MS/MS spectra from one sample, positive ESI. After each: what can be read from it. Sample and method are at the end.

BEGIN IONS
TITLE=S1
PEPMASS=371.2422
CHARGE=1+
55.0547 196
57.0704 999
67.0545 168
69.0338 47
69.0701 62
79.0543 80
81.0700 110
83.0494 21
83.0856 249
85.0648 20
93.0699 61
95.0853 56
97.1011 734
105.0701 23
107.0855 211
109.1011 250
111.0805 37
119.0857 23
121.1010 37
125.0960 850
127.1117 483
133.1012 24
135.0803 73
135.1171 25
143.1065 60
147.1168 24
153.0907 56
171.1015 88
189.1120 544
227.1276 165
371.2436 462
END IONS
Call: Best ion formula, uncertain: C20H35O6+. RT = 6.0 min.
Annotated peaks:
- m/z 55.0547 C4H7+
- m/z 57.0704 C4H9+
- m/z 67.0545 C5H7+
- m/z 69.0338 C4H5O+
- m/z 69.0701 C5H9+
- m/z 79.0543 C6H7+
- m/z 81.0700 C6H9+
- m/z 83.0856 C6H11+
- m/z 93.0699 C7H9+
- m/z 95.0853 C7H11+
- m/z 97.1011 C7H13+
- m/z 107.0855 C8H11+
- m/z 109.1011 C8H13+
- m/z 125.0960 C8H13O+
- m/z 127.1117 C8H15O+
- m/z 135.0803 C9H11O+
- m/z 143.1065 C8H15O2+
- m/z 153.0907 C9H13O2+
- m/z 171.1015 C9H15O3+
- m/z 189.1120 C9H17O4+
- m/z 227.1276 C12H19O4+
- m/z 371.2436 C20H35O6+ (precursor)

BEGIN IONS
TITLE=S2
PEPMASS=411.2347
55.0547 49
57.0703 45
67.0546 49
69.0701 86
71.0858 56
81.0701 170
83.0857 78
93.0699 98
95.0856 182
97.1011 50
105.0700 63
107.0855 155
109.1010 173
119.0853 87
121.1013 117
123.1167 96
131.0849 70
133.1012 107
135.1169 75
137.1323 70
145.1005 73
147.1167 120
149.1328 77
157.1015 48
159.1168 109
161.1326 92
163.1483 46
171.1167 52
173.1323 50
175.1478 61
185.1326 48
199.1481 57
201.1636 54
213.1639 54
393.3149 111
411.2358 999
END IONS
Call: Ion C20H36NaO7+, likely [M+Na]+ of C20H36O7; structure open. A better scan would help confirm this. RT = 6.0 min.
Annotated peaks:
- m/z 55.0547 C4H7+
- m/z 57.0703 C4H9+
- m/z 67.0546 C5H7+
- m/z 69.0701 C5H9+
- m/z 71.0858 C5H11+
- m/z 81.0701 C6H9+
- m/z 83.0857 C6H11+
- m/z 93.0699 C7H9+
- m/z 95.0856 C7H11+
- m/z 97.1011 C7H13+
- m/z 105.0700 C8H9+
- m/z 107.0855 C8H11+
- m/z 109.1010 C8H13+
- m/z 119.0853 C9H11+
- m/z 123.1167 C9H15+
- m/z 131.0849 C10H11+
- m/z 135.1169 C10H15+
- m/z 137.1323 C10H17+
- m/z 145.1005 C11H13+
- m/z 147.1167 C11H15+
- m/z 149.1328 C11H17+
- m/z 157.1015 C12H13+
- m/z 159.1168 C12H15+
- m/z 161.1326 C12H17+
- m/z 163.1483 C12H19+
- m/z 171.1167 C13H15+
- m/z 173.1323 C13H17+
- m/z 175.1478 C13H19+
- m/z 185.1326 C14H17+
- m/z 199.1481 C15H19+
- m/z 201.1636 C15H21+
- m/z 213.1639 C16H21+
- m/z 411.2358 C20H36NaO7+ (precursor)

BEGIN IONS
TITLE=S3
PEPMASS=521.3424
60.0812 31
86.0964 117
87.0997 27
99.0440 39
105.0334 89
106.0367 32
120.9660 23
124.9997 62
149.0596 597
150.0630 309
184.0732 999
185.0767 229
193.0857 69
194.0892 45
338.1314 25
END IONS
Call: Ion formula C26H51NO7P+; adduct and structure open. What was isolated is the M+1 isotope of that ion. RT = 6.0 min

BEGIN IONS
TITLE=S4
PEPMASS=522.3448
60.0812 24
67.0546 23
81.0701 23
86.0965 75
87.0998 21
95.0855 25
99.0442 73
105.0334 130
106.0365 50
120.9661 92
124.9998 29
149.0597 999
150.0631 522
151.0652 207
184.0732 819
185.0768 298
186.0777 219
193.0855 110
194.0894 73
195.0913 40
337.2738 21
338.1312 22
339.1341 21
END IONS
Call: Best ion formula, uncertain: C26H51NO7P+. What was isolated is the M+2 isotope of that ion. RT = 6.0 min

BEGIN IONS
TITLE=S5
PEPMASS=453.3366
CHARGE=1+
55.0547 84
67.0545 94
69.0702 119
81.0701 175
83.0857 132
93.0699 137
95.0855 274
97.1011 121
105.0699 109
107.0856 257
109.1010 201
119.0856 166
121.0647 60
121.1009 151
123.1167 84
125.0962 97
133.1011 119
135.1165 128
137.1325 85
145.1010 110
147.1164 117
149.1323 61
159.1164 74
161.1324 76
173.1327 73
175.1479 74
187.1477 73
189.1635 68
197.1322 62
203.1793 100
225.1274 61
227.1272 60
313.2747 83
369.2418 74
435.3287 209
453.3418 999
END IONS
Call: Fragments with one fitting formula: 173.1327 C13H17+, 161.1324 C12H17+, 159.1164 C12H15+, 149.1323 C11H17+, 147.1164 C11H15+, 145.1010 C11H13+, 137.1325 C10H17+, 135.1165 C10H15+, 125.0962 C8H13O+, 123.1167 C9H15+, 121.0647 C8H9O+, 119.0856 C9H11+, 109.1010 C8H13+, 107.0856 C8H11+, 105.0699 C8H9+, 97.1011 C7H13+, 95.0855 C7H11+, 93.0699 C7H9+, 83.0857 C6H11+, 81.0701 C6H9+, 69.0702 C5H9+, 67.0545 C5H7+. RT = 6.0 min

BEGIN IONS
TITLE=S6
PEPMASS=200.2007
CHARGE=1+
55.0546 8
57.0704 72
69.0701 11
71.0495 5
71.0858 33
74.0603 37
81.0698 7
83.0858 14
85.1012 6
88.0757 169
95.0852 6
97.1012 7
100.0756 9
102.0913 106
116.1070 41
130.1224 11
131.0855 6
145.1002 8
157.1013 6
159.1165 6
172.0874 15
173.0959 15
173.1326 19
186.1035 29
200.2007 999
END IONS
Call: [M+H]+ of C12H25NO; probably Dodecanamide, CCCCCCCCCCCC(N)=O or a near isomer. RT = 6.0 min.
Possible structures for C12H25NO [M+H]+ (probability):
- Dodecanamide, CCCCCCCCCCCC(N)=O, p=76%
- something else, p=24%
Annotated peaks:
- m/z 55.0546 C4H7+
- m/z 57.0704 C4H9+
- m/z 69.0701 C5H9+
- m/z 71.0858 C5H11+
- m/z 74.0603 C3H8NO+
- m/z 81.0698 C6H9+
- m/z 83.0858 C6H11+
- m/z 88.0757 C4H10NO+
- m/z 97.1012 C7H13+
- m/z 100.0756 C5H10NO+
- m/z 102.0913 C5H12NO+
- m/z 116.1070 C6H14NO+
- m/z 130.1224 C7H16NO+
- m/z 200.2007 C12H26NO+ (precursor)

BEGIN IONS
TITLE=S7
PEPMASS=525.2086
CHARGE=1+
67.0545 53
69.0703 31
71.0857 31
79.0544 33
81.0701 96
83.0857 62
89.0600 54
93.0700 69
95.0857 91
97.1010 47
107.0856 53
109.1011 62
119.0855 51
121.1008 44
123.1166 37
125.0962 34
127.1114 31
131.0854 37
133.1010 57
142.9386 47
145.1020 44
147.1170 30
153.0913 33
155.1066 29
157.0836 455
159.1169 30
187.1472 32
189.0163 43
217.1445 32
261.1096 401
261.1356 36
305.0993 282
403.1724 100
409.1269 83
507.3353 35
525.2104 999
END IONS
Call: Ion C27H34NaO9+, likely [M+Na]+ of C27H34O9; structure open. RT = 6.1 min.
Annotated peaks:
- m/z 67.0545 C5H7+
- m/z 69.0703 C5H9+
- m/z 71.0857 C5H11+
- m/z 79.0544 C6H7+
- m/z 81.0701 C6H9+
- m/z 83.0857 C6H11+
- m/z 89.0600 C4H9O2+
- m/z 93.0700 C7H9+
- m/z 95.0857 C7H11+
- m/z 97.1010 C7H13+
- m/z 107.0856 C8H11+
- m/z 109.1011 C8H13+
- m/z 119.0855 C9H11+
- m/z 123.1166 C9H15+
- m/z 125.0962 C8H13O+
- m/z 127.1114 C8H15O+
- m/z 131.0854 C10H11+
- m/z 145.1020 C11H13+
- m/z 147.1170 C11H15+
- m/z 153.0913 C9H13O2+
- m/z 155.1066 C9H15O2+
- m/z 157.0836 C6H14NaO3+
- m/z 159.1169 C12H15+
- m/z 187.1472 C14H19+
- m/z 189.0163 C8H6NaO4+
- m/z 261.1096 C13H18NaO4+
- m/z 305.0993 C14H18NaO6+
- m/z 403.1724 C20H28NaO7+
- m/z 525.2104 C27H34NaO9+ (precursor)

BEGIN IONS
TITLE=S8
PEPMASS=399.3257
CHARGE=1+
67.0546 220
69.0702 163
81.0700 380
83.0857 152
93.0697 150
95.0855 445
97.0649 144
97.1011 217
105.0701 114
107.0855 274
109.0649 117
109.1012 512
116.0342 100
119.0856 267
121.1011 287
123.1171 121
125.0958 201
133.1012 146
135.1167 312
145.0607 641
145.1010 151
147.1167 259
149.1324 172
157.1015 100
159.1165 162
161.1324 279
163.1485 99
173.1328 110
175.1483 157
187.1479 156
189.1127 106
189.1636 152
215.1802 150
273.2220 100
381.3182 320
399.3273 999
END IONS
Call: Ion formula C27H43O2+; adduct and structure open. Class: Steroids and steroid derivatives. RT = 6.1 min.
Possible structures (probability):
- 3beta,7beta-Dihydroxy-5beta-cholestan-26-oic acid, CC(CCCC(C)C1CCC2C3C(O)CC4CC(O)CCC4(C)C3CCC12C)C(=O)O as [M+H-2H2O]+, p=20%
- 3-hydroxy-5-cholestenoic acid, CC(CCCC(C)C1CCC2C3CC=C4CC(O)CCC4(C)C3CCC12C)C(=O)O as [M+H-H2O]+, p=20%
- something else, p=60%
Annotated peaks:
- m/z 67.0546 C5H7+
- m/z 69.0702 C5H9+
- m/z 81.0700 C6H9+
- m/z 83.0857 C6H11+
- m/z 93.0697 C7H9+
- m/z 95.0855 C7H11+
- m/z 97.0649 C6H9O+
- m/z 97.1011 C7H13+
- m/z 105.0701 C8H9+
- m/z 107.0855 C8H11+
- m/z 109.0649 C7H9O+
- m/z 109.1012 C8H13+
- m/z 119.0856 C9H11+
- m/z 123.1171 C9H15+
- m/z 125.0958 C8H13O+
- m/z 135.1167 C10H15+
- m/z 145.1010 C11H13+
- m/z 147.1167 C11H15+
- m/z 149.1324 C11H17+
- m/z 157.1015 C12H13+
- m/z 159.1165 C12H15+
- m/z 161.1324 C12H17+
- m/z 163.1485 C12H19+
- m/z 173.1328 C13H17+
- m/z 175.1483 C13H19+
- m/z 187.1479 C14H19+
- m/z 189.1636 C14H21+
- m/z 215.1802 C16H23+
- m/z 273.2220 C19H29O+
- m/z 399.3273 C27H43O2+ (precursor)

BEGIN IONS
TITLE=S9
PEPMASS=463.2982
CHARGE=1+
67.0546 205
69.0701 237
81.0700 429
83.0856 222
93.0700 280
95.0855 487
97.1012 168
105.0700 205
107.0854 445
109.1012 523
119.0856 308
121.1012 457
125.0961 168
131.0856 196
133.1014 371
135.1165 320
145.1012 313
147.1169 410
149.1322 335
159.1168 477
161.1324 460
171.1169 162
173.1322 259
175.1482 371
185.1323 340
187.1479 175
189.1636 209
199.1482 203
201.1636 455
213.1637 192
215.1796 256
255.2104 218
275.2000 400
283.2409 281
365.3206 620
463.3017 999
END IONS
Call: Precursor loses H3PO4 to 365.3206. Fragments with one fitting formula: 173.1322 C13H17+, 171.1169 C13H15+, 161.1324 C12H17+, 159.1168 C12H15+, 149.1322 C11H17+, 147.1169 C11H15+, 145.1012 C11H13+, 135.1165 C10H15+, 131.0856 C10H11+, 125.0961 C8H13O+, 119.0856 C9H11+, 109.1012 C8H13+, 107.0854 C8H11+, 105.0700 C8H9+, 97.1012 C7H13+, 95.0855 C7H11+, 93.0700 C7H9+, 83.0856 C6H11+, 81.0700 C6H9+, 69.0701 C5H9+, 67.0546 C5H7+. RT = 6.1 min

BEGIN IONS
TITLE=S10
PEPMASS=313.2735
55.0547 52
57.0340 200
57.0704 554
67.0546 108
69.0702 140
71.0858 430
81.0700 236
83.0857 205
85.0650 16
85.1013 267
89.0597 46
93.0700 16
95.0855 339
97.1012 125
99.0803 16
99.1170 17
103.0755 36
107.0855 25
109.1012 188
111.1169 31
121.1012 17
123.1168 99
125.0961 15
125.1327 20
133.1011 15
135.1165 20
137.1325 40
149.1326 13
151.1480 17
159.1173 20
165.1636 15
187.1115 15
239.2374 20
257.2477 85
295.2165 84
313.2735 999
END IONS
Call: Probably MG 16:0, C19H38O4, as [M+H-H2O]+. RT = 6.1 min.
Annotated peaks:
- m/z 55.0547 C4H7+
- m/z 57.0340 C3H5O+
- m/z 57.0704 C4H9+
- m/z 67.0546 C5H7+
- m/z 69.0702 C5H9+
- m/z 71.0858 C5H11+
- m/z 81.0700 C6H9+
- m/z 83.0857 C6H11+
- m/z 85.1013 C6H13+
- m/z 95.0855 C7H11+
- m/z 97.1012 C7H13+
- m/z 103.0755 C5H11O2+
- m/z 107.0855 C8H11+
- m/z 109.1012 C8H13+
- m/z 111.1169 C8H15+
- m/z 123.1168 C9H15+
- m/z 137.1325 C10H17+
- m/z 257.2477 C16H33O2+
- m/z 313.2735 C19H37O3+ (precursor)

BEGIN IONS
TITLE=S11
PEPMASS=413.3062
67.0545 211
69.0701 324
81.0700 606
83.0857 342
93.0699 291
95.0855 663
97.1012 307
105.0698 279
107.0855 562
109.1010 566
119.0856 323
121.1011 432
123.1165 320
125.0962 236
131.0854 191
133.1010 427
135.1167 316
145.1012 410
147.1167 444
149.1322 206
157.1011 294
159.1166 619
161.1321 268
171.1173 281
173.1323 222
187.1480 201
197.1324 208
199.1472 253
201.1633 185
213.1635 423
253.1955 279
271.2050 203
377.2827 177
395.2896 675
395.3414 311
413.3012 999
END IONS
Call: Fragments with one fitting formula: 173.1323 C13H17+, 161.1321 C12H17+, 159.1166 C12H15+, 157.1011 C12H13+, 149.1322 C11H17+, 147.1167 C11H15+, 145.1012 C11H13+, 135.1167 C10H15+, 131.0854 C10H11+, 125.0962 C8H13O+, 123.1165 C9H15+, 119.0856 C9H11+, 109.1010 C8H13+, 107.0855 C8H11+, 105.0698 C8H9+, 97.1012 C7H13+, 95.0855 C7H11+, 93.0699 C7H9+, 83.0857 C6H11+, 81.0700 C6H9+, 69.0701 C5H9+, 67.0545 C5H7+. RT = 6.1 min

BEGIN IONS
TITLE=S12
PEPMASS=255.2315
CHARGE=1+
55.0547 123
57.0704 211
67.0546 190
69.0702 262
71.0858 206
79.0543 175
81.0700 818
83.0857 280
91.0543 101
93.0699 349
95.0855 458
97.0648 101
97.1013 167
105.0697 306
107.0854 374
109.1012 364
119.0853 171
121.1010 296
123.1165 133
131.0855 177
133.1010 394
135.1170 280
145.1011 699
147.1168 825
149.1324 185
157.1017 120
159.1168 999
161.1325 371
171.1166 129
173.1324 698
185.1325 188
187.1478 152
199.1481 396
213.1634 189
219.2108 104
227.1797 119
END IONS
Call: Ion formula C16H31O2+; adduct and structure open. RT = 6.2 min.
Annotated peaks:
- m/z 55.0547 C4H7+
- m/z 57.0704 C4H9+
- m/z 67.0546 C5H7+
- m/z 69.0702 C5H9+
- m/z 71.0858 C5H11+
- m/z 79.0543 C6H7+
- m/z 81.0700 C6H9+
- m/z 83.0857 C6H11+
- m/z 91.0543 C7H7+
- m/z 93.0699 C7H9+
- m/z 95.0855 C7H11+
- m/z 97.0648 C6H9O+
- m/z 97.1013 C7H13+
- m/z 105.0697 C8H9+
- m/z 107.0854 C8H11+
- m/z 109.1012 C8H13+
- m/z 119.0853 C9H11+
- m/z 123.1165 C9H15+
- m/z 135.1170 C10H15+
- m/z 219.2108 C16H27+

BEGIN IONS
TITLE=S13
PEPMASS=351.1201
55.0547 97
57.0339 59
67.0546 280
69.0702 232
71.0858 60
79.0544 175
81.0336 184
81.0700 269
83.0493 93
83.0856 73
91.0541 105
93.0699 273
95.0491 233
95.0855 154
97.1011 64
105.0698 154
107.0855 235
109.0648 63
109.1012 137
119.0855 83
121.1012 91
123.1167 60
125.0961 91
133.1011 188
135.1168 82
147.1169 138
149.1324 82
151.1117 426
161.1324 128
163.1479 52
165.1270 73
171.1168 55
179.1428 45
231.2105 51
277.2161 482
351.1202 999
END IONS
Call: Ion C19H20NaO5+, likely [M+Na]+ of C19H20O5; structure open. Another ion of the same compound would help confirm this. RT = 6.2 min.
Annotated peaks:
- m/z 55.0547 C4H7+
- m/z 57.0339 C3H5O+
- m/z 67.0546 C5H7+
- m/z 69.0702 C5H9+
- m/z 71.0858 C5H11+
- m/z 79.0544 C6H7+
- m/z 81.0336 C5H5O+
- m/z 81.0700 C6H9+
- m/z 83.0493 C5H7O+
- m/z 83.0856 C6H11+
- m/z 91.0541 C7H7+
- m/z 93.0699 C7H9+
- m/z 95.0491 C6H7O+
- m/z 95.0855 C7H11+
- m/z 97.1011 C7H13+
- m/z 105.0698 C8H9+
- m/z 107.0855 C8H11+
- m/z 109.0648 C7H9O+
- m/z 109.1012 C8H13+
- m/z 119.0855 C9H11+
- m/z 123.1167 C9H15+
- m/z 125.0961 C8H13O+
- m/z 135.1168 C10H15+
- m/z 147.1169 C11H15+
- m/z 149.1324 C11H17+
- m/z 151.1117 C10H15O+
- m/z 161.1324 C12H17+
- m/z 165.1270 C11H17O+
- m/z 171.1168 C13H15+
- m/z 351.1202 C19H20NaO5+ (precursor)

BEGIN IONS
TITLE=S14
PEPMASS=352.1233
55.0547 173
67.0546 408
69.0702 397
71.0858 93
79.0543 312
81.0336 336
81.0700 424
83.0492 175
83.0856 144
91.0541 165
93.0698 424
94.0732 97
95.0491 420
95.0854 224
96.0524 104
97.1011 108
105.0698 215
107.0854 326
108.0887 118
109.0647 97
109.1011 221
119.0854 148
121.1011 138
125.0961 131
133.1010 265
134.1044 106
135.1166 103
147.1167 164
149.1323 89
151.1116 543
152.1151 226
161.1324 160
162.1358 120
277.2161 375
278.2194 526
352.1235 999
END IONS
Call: Fragments with one fitting formula: 151.1116 C10H15O+, 149.1323 C11H17+, 147.1167 C11H15+, 135.1166 C10H15+, 125.0961 C8H13O+, 119.0854 C9H11+, 109.1011 C8H13+, 109.0647 C7H9O+, 107.0854 C8H11+, 105.0698 C8H9+, 97.1011 C7H13+, 95.0854 C7H11+, 95.0491 C6H7O+, 93.0698 C7H9+, 91.0541 C7H7+, 83.0856 C6H11+, 83.0492 C5H7O+, 81.0700 C6H9+, 81.0336 C5H5O+, 79.0543 C6H7+, 71.0858 C5H11+, 69.0702 C5H9+, 67.0546 C5H7+. RT = 6.2 min

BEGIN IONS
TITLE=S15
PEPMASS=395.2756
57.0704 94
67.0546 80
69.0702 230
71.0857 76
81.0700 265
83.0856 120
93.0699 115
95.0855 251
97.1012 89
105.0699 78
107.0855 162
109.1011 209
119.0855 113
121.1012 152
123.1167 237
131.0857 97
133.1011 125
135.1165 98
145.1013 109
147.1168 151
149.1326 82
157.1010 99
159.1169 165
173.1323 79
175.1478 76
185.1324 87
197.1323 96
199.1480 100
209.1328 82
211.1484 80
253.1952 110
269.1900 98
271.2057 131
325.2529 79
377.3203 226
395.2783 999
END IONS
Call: Fragments with one fitting formula: 173.1323 C13H17+, 159.1169 C12H15+, 157.1010 C12H13+, 149.1326 C11H17+, 147.1168 C11H15+, 145.1013 C11H13+, 135.1165 C10H15+, 131.0857 C10H11+, 123.1167 C9H15+, 119.0855 C9H11+, 109.1011 C8H13+, 107.0855 C8H11+, 105.0699 C8H9+, 97.1012 C7H13+, 95.0855 C7H11+, 93.0699 C7H9+, 83.0856 C6H11+, 81.0700 C6H9+, 71.0857 C5H11+, 69.0702 C5H9+, 67.0546 C5H7+. RT = 6.2 min

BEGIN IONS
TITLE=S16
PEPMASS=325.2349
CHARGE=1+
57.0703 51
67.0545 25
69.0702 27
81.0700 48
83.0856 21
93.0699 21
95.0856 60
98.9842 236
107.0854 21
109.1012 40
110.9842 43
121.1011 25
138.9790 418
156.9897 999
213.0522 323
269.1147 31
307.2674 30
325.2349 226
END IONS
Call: Best ion formula, uncertain: C17H34NaO4+. RT = 6.3 min

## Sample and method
Source given for the study: environmental samples
Acquired on: Q Exactive
Method: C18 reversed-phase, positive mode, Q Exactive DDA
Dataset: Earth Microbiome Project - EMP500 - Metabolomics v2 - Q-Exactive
